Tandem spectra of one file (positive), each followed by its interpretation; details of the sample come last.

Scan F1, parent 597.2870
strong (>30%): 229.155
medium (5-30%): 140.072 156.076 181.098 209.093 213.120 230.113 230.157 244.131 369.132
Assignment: C26H41N6O10+; most likely C26H40N6O10 as [M+H]+. No structure assigned. A better scan would help confirm this. Estimated probability 0.87. Retention time: 2.9 min.
Fragment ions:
  140.072 C7H10NO2+
  156.076 C6H10N3O2+
  181.098 C9H13N2O2+
  209.093 C10H13N2O3+
  213.120 C5H17N4O5+
  229.155 C11H21N2O3+
  230.113 C9H16N3O4+

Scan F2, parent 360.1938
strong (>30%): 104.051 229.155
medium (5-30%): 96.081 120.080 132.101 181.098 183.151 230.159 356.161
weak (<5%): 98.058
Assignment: C16H30N3O4S+; most likely C16H29N3O4S as [M+H]+. No structure assigned. Estimated probability 0.86. Retention time: 2.9 min.
Chance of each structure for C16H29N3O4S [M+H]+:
  Met-Pro-Ile, CCC(C)C(NC(=O)C1CCCN1C(=O)C(N)CCSC)C(=O)O (26%)
  Met-Pro-Leu, CSCCC(N)C(=O)N1CCCC1C(=O)NC(CC(C)C)C(=O)O (21%)
  something else (53%)
Fragment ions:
  96.081 C6H10N+
  104.051 C7H6N+
  120.080 C8H10N+
  132.101 C6H14NO2+
  181.098 C9H13N2O2+ (loss of C7H17NO2S)
  183.151 C10H19N2O+ (loss of C6H11NO3S)
  229.155 C11H21N2O3+ (loss of C5H9NOS)

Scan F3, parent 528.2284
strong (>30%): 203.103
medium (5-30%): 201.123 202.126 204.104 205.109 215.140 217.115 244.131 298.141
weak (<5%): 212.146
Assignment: Tentative composition C22H34N5O10+. A better scan would help confirm this. Estimated probability 0.72. Retention time: 2.5 min.
Fragment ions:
  201.123 C9H17N2O3+
  203.103 C8H15N2O4+
  215.140 C10H19N2O3+

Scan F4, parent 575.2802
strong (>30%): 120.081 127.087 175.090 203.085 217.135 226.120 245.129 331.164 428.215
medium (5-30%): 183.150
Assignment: C27H39N6O8+; most likely C27H38N6O8 as [M+H]+. No structure assigned. Estimated probability 0.87. Retention time: 2.9 min.
Chance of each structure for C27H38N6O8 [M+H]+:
  CC(NC(=O)CNC(=O)C1CCCN1C(=O)C1CCCN1C(=O)C(N)Cc1ccccc1)C(=O)NC(CO)C(=O)O (in silico) (14%)
  NC(=O)CCC(NC(=O)C1CCCN1C(=O)C1CCCN1C(=O)C(N)Cc1ccccc1)C(=O)NC(CO)C(=O)O (7%)
  something else (79%)
Fragment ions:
  120.081 C8H10N+
  127.087 C6H11N2O+
  183.150 C10H19N2O+
  203.085 C16H11+
  217.135 C13H17N2O+
  226.120 C10H16N3O3+
  245.129 C14H17N2O2+

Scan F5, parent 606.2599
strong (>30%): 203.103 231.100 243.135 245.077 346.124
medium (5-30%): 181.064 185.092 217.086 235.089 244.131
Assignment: C24H40N5O13+; most likely C24H39N5O13 as [M+H]+. No structure assigned. A better scan would help confirm this. Estimated probability 0.92. Retention time: 2.5 min.
Fragment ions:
  181.064 C13H9O+
  185.092 C8H13N2O3+
  203.103 C8H15N2O4+
  217.086 C13H13O3+
  235.089 C15H11N2O+
  245.077 C9H13N2O6+

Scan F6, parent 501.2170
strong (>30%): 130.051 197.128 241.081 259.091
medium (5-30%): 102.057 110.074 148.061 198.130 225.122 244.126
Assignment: C21H33N4O10+; most likely C21H32N4O10 as [M+H]+. No structure assigned. Estimated probability 0.85. Retention time: 2.7 min.
Chance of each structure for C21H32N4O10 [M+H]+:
  CC(C)CC(NC(=O)C1CCC(=O)N1)C(=O)NC(CCC(=O)O)C(=O)NC(CCC(=O)O)C(=O)O (in silico) (8%)
  CCC(C)C(NC(=O)C1CCC(=O)N1)C(=O)NC(CCC(=O)O)C(=O)NC(CCC(=O)O)C(=O)O (in silico) (7%)
  something else (85%)
Fragment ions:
  130.051 C5H8NO3+
  148.061 C5H10NO4+
  197.128 C10H17N2O2+
  225.122 C11H17N2O3+
  241.081 C10H13N2O5+
  244.126 C10H18N3O4+

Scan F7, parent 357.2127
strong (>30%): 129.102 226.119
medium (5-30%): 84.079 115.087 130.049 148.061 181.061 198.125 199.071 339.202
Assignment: Tentative composition C16H29N4O5+. Estimated probability 0.81. Retention time: 2.7 min.
Fragment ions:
  115.087 C5H11N2O+
  129.102 C6H13N2O+
  130.049 C5H8NO3+
  148.061 C5H10NO4+
  181.061 C8H9N2O3+ (loss of C8H20N2O2)
  198.125 C9H16N3O2+ (loss of C7H13NO3)
  199.071 C8H11N2O4+ (loss of C8H18N2O)
  226.119 C10H16N3O3+ (loss of C6H13NO2)
  339.202 C16H27N4O4+ (loss of H2O)

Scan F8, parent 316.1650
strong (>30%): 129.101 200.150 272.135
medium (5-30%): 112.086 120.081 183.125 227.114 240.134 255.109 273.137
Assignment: Unassigned. Retention time: 2.8 min.

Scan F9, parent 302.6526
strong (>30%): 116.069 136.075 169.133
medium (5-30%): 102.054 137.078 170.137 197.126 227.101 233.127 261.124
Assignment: By mass alone: 102.054 C4H8NO2+. Retention time: 2.9 min.

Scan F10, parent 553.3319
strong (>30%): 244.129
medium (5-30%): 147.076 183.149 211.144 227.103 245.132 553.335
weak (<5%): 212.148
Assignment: [M+H]+ of C26H44N6O7; a weak lead is CC(C)CC(N)C(=O)N1CCCC1C(=O)NC(C(=O)N1CCCC1C(=O)NC(CCC(N)=O)C(=O)O)C(C)C or something close to it. Estimated probability 0.54. Retention time: 2.8 min.
Chance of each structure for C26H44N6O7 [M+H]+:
  CC(C)CC(N)C(=O)N1CCCC1C(=O)NC(C(=O)N1CCCC1C(=O)NC(CCC(N)=O)C(=O)O)C(C)C (54%)
  CCC(C)C(N)C(=O)N1CCCC1C(=O)NC(C(=O)N1CCCC1C(=O)NC(CCC(N)=O)C(=O)O)C(C)C (in silico) (7%)
  something else (39%)
Fragment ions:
  147.076 C5H11N2O3+
  183.149 C10H19N2O+
  211.144 C11H19N2O2+
  244.129 C10H18N3O4+
  553.335 C26H45N6O7+ (precursor)

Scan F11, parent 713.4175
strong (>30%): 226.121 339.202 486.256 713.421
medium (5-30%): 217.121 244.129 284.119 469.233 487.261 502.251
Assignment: The ion is C32H57N8O10+. Likely class: Carboxylic acids and derivatives. A better scan would help confirm this. Estimated probability 0.96. Retention time: 2.7 min.
Fragment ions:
  502.251 C21H36N5O9+
  713.421 C32H57N8O10+ (precursor)

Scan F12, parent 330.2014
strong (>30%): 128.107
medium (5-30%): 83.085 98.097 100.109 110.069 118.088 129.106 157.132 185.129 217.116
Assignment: C15H28N3O5+; most likely C15H27N3O5 as [M+H]+. No structure assigned. A better scan would help confirm this. Estimated probability 0.72. Retention time: 2.9 min.
Fragment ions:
  83.085 C6H11+
  98.097 C6H12N+
  110.069 C5H8N3+
  128.107 C7H14NO+
  157.132 C8H17N2O+ (loss of C7H11NO4)
  185.129 C9H17N2O2+ (loss of C6H11NO3)
  217.116 C9H17N2O4+ (loss of C6H11NO)

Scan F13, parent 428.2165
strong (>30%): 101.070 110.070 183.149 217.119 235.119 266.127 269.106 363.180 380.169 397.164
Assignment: By mass alone: 101.070 C4H9N2O+. Tentative formulas, best first: C23H30N3O5+ 0.11. Retention time: 2.6 min.

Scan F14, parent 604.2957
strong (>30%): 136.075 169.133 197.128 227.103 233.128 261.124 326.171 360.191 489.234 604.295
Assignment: [M+H]+ of C29H41N5O9; probably beta-casochemotide-1, CC(C)C(NC(=O)C1CCCN1C(=O)C(N)Cc1ccc(O)cc1)C(=O)NC(CCC(=O)O)C(=O)N1CCCC1C(=O)O or a near isomer. Likely class: Polypeptides. Estimated probability 0.74. Retention time: 2.9 min.
Chance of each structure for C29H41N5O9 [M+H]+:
  beta-casochemotide-1, CC(C)C(NC(=O)C1CCCN1C(=O)C(N)Cc1ccc(O)cc1)C(=O)NC(CCC(=O)O)C(=O)N1CCCC1C(=O)O (74%)
  something else (26%)
Fragment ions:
  136.075 C8H10NO+
  169.133 C9H17N2O+
  197.128 C10H17N2O2+
  227.103 C10H15N2O4+
  233.128 C13H17N2O2+
  261.124 C14H17N2O3+
  489.234 C24H33N4O7+ (loss of C5H9NO2)
  604.295 C29H42N5O9+ (precursor)

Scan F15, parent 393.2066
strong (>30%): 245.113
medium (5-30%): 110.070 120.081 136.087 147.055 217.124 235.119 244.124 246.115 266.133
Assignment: Tentative formulas, best first: C17H33N2O6S+ 0.09. Retention time: 2.5 min.

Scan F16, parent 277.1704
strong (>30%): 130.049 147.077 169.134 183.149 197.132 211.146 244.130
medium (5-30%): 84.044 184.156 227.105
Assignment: No annotation. Retention time: 2.8 min.

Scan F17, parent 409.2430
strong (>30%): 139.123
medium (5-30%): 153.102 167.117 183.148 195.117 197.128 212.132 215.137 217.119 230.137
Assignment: Not annotated. Retention time: 3.0 min.

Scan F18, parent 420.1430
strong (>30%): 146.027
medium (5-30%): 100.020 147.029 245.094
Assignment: C16H26N3O8S+; most likely C16H25N3O8S as [M+H]+. No structure assigned. Estimated probability 0.77. Retention time: 2.5 min.
Fragment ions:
  100.020 C4H6NS+
  146.027 C5H8NO2S+

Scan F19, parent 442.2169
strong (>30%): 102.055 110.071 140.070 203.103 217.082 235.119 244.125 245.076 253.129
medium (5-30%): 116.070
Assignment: By mass alone: 116.070 C5H10NO2+, 102.055 C4H8NO2+. Retention time: 2.7 min.

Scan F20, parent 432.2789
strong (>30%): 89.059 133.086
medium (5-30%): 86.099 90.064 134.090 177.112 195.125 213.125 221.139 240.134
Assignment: Tentative composition C18H42NO10+. A better scan would help confirm this. Estimated probability 0.80. Retention time: 2.9 min.
Fragment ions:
  89.059 C4H9O2+
  133.086 C6H13O3+
  177.112 C8H17O4+
  213.125 C15H17O+
  221.139 C10H21O5+

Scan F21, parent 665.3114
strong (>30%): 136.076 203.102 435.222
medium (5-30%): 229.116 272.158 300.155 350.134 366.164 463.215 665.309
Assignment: C30H45N6O11+; most likely C30H44N6O11 as [M+H]+. No structure assigned. Estimated probability 0.76. Retention time: 2.7 min.
Fragment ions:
  136.076 C8H10NO+
  300.155 C13H22N3O5+
  665.309 C30H45N6O11+ (precursor)

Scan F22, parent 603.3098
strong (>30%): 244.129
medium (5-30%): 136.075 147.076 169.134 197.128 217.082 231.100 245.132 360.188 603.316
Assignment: [M+H]+ of C29H42N6O8; probably CC(C)C(N)C(=O)N1CCCC1C(=O)NC(Cc1ccc(O)cc1)C(=O)N1CCCC1C(=O)NC(CCC(N)=O)C(=O)O or a near isomer. Likely class: Polypeptides. Estimated probability 0.76. Retention time: 2.5 min.
Chance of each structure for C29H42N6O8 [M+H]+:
  CC(C)C(N)C(=O)N1CCCC1C(=O)NC(Cc1ccc(O)cc1)C(=O)N1CCCC1C(=O)NC(CCC(N)=O)C(=O)O (76%)
  something else (24%)
Fragment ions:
  136.075 C8H10NO+
  147.076 C5H11N2O3+
  169.134 C9H17N2O+
  197.128 C10H17N2O2+
  244.129 C10H18N3O4+
  603.316 C29H43N6O8+ (precursor)

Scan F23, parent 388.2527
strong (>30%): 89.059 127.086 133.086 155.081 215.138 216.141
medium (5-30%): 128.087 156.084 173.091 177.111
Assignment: The ion is C16H38NO9+. A better scan would help confirm this. Retention time: 2.8 min.

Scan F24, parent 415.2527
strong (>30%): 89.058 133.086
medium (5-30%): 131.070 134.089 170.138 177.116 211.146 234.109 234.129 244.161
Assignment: [M+H]+ of C18H38O10, probably Nonaethylene glycol, OCCOCCOCCOCCOCCOCCOCCOCCOCCO. Estimated probability 0.82. Retention time: 3.0 min.
Chance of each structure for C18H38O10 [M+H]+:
  Nonaethylene glycol, OCCOCCOCCOCCOCCOCCOCCOCCOCCO (82%)
  OCCOCCOCCOCC(COCCO)COCCOCCOCCO (3%)
  something else (15%)
Fragment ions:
  89.058 C4H9O2+ (*CCOCCO)
  131.070 C6H11O3+
  133.086 C6H13O3+ (*CCOCCOCCO)
  211.146 C16H19+

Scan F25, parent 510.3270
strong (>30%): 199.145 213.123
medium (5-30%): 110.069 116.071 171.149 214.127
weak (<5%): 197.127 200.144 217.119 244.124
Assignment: [M+H]+ of C25H43N5O6; probably CC(C)C(N)C(=O)NC(C(=O)NC(C(=O)N1CCCC1C(=O)N1CCCC1C(=O)O)C(C)C)C(C)C or a near isomer. Likely class: Polypeptides. Estimated probability 0.74. Retention time: 2.8 min.
Chance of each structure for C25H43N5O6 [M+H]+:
  CC(C)C(N)C(=O)NC(C(=O)NC(C(=O)N1CCCC1C(=O)N1CCCC1C(=O)O)C(C)C)C(C)C (74%)
  something else (26%)
Fragment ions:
  110.069 C5H8N3+
  116.071 C5H10NO2+
  171.149 C9H19N2O+
  197.127 C10H17N2O2+
  199.145 C10H19N2O2+
  200.144 C14H18N+
  213.123 C10H17N2O3+
  217.119 C9H17N2O4+
  244.124 C5H18N5O6+

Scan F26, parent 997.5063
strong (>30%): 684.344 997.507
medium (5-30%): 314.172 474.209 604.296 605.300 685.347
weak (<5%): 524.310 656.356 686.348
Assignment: Tentative composition C46H69N12O13+. Estimated probability 0.58. Retention time: 2.9 min.

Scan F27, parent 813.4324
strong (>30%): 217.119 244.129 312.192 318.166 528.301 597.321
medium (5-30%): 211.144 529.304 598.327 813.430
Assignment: C36H61N8O13+; most likely C36H60N8O13 as [M+H]+. No structure assigned. Estimated probability 0.81. Retention time: 3.0 min.
Fragment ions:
  211.144 C11H19N2O2+
  813.430 C36H61N8O13+ (precursor)

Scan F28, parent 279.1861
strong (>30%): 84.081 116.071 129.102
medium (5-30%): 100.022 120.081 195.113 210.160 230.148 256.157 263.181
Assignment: By mass alone: 116.071 C5H10NO2+, 84.081 C5H10N+. Retention time: 2.6 min.

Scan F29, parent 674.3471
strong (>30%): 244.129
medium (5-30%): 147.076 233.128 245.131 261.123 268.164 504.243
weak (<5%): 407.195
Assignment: [M+H]+ of C32H47N7O9; a weak lead is CC(N)C(=O)NC(C(=O)N1CCCC1C(=O)NC(Cc1ccc(O)cc1)C(=O)N1CCCC1C(=O)NC(CCC(N)=O)C(=O)O)C(C)C or something close to it. Estimated probability 0.50. Retention time: 2.7 min.
Chance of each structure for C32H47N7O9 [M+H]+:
  CC(N)C(=O)NC(C(=O)N1CCCC1C(=O)NC(Cc1ccc(O)cc1)C(=O)N1CCCC1C(=O)NC(CCC(N)=O)C(=O)O)C(C)C (50%)
  something else (50%)
Fragment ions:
  147.076 C5H11N2O3+
  233.128 C13H17N2O2+
  261.123 C14H17N2O3+

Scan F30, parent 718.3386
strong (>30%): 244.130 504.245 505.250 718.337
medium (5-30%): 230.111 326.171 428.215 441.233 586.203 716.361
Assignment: No confident match or formula. Retention time: 3.0 min.

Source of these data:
MS platform: maXis
Run details: setting: bioreactor; time: 6 h
Study: Bile Acid Bioreactor Samples
